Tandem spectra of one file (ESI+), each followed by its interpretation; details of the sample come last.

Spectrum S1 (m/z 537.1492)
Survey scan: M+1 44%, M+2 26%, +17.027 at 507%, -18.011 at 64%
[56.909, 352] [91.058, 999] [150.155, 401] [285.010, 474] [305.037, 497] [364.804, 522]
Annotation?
Reads as siloxane background ion. This scan alone may not settle the call. Estimated probability 0.93. RT = 256 s

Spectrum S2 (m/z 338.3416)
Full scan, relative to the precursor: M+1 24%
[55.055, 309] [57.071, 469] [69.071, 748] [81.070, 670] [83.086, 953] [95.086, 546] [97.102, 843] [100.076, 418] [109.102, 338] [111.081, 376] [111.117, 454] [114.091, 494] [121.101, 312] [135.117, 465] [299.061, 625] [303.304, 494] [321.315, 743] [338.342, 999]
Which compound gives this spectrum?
Tentatively the lipid FA 22:1 amide (C22H43NO, [M+H]+). Estimated probability 0.56. RT = 256 s

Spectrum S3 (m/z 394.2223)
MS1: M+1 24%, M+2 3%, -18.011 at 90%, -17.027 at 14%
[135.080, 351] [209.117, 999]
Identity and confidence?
[M+NH4]+ of C21H28O6, probably Bisphenol A bis(2,3-dihydroxypropyl) ether, CC(C)(c1ccc(OCC(O)CO)cc1)c1ccc(OCC(O)CO)cc1. Likely class: Benzene and substituted derivatives. Estimated probability 0.89. RT = 255 s.
Chance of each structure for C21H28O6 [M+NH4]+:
- Bisphenol A bis(2,3-dihydroxypropyl) ether, CC(C)(c1ccc(OCC(O)CO)cc1)c1ccc(OCC(O)CO)cc1: 0.89
- none of these: 0.11

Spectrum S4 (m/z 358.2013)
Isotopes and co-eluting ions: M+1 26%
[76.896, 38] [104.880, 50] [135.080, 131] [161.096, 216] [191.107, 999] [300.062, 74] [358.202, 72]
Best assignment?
Assigned ions: 191.107 C12H15O2+, 161.096 C11H13O+, 135.080 C9H11O+. [M+NH4]+ of C21H24O4, probably Bisphenol A diglycidyl ether, CC(C)(c1ccc(OCC2CO2)cc1)c1ccc(OCC2CO2)cc1. Likely class: Benzene and substituted derivatives. Estimated probability 0.89. RT = 253 s.
Chance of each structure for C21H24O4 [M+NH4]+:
- Bisphenol A diglycidyl ether, CC(C)(c1ccc(OCC2CO2)cc1)c1ccc(OCC2CO2)cc1: 0.89
- none of these: 0.11

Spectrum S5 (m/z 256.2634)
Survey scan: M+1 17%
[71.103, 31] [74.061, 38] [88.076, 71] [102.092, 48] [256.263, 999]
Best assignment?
[M+H]+ of C16H33NO; probably Palmitamide, CCCCCCCCCCCCCCCC(N)=O or a near isomer. Estimated probability 0.84. RT = 258 s.
Chance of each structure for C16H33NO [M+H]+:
- Palmitamide, CCCCCCCCCCCCCCCC(N)=O: 0.48
- none of these: 0.52

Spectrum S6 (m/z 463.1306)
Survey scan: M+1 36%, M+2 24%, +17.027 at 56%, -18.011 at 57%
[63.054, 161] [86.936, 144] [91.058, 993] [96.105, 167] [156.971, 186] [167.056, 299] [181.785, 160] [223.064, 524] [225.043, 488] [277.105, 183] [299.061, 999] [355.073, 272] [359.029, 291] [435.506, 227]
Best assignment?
Ion formula probably C23H22F3N2O3S+. Estimated probability 0.90. RT = 253 s

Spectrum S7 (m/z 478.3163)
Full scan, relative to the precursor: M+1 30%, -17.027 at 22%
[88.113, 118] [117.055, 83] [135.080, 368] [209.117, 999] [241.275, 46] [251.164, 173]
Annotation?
Composition C27H44NO6+; not identified further. This scan alone may not settle the call. RT = 256 s

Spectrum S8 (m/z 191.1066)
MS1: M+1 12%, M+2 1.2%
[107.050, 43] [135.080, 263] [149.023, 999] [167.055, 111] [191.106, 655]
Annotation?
Composition C12H15O2+; not identified further. Another ion of the same compound would help confirm this. Much of the strong signal is not assigned to this ion. RT = 254 s

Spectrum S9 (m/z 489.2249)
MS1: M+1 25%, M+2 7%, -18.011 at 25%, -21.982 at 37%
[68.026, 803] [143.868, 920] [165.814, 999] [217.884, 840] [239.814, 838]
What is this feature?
Composition C28H34NaO6+; not identified further. Another ion of the same compound would help confirm this. Much of the strong signal is not assigned to this ion. RT = 255 s

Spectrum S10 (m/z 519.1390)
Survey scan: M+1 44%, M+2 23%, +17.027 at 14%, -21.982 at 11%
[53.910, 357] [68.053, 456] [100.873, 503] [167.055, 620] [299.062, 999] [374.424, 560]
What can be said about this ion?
Reads as siloxane background ion. This scan alone may not settle the call. Estimated probability 0.93. RT = 256 s

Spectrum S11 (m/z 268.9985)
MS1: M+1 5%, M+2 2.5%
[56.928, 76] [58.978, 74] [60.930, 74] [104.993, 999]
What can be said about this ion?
Probably not a sample metabolite as such: salt cluster ion, C6H9O6Na4+. This scan alone may not settle the call. Estimated probability 0.95. RT = 257 s

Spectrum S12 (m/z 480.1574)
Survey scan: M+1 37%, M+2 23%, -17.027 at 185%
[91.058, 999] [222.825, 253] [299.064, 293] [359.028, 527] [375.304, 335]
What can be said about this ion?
Reads as siloxane background ion. This scan alone may not settle the call. Estimated probability 0.93. RT = 257 s

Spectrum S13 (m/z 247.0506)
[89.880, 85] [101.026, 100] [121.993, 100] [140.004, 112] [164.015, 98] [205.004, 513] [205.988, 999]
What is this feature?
Reads as inorganic or metal-containing ion. This scan alone may not settle the call. Estimated probability 0.78. RT = 252 s

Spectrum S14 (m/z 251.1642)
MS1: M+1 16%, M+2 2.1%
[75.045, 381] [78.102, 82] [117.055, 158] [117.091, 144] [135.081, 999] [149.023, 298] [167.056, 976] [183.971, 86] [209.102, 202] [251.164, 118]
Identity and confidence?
Ion formula probably C15H23O3+. Estimated probability 0.76. RT = 253 s

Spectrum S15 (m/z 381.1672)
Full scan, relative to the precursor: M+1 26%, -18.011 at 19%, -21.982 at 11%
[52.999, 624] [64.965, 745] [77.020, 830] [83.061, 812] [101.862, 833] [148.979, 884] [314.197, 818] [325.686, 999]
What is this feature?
Composition C21H26NaO5+; not identified further. Another ion of the same compound would help confirm this. Much of the strong signal is not assigned to this ion. RT = 254 s

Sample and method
Source: Homo sapiens
MS platform: Thermo Scientific Q Exactive Orbitrap
Time: 12 months after transplantation
Material: cerebrospinal fluid
Clinical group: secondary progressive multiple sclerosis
Method: lipidomics positive mode
Treatment: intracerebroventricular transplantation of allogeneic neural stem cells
Sample metadata: time group: FU12
Title: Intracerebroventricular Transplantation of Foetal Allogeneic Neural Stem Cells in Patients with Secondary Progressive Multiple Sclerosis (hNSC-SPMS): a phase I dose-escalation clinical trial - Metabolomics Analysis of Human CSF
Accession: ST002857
